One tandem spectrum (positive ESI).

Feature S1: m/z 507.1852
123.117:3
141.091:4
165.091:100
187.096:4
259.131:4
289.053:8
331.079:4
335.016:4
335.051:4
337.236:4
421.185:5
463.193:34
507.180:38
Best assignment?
Likely formula C23H32O11 ([M+Na]+, ion C23H32NaO11+). A better scan would help confirm this. tR 5.4 min.
Fragment ions: 507.180 = C23H32NaO11+ precursor; 421.185 = C20H30NaO8+ (C3H2O3 lost); 331.079 = C15H16NaO7+; 187.096 = C9H15O4+; 165.091 = C10H13O2+

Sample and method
Sample origin: Eryngium yuccifolium
Acquired on: Orbitrap Fusion
Run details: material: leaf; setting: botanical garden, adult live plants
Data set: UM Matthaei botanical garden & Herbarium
Keywords: Plant peptides
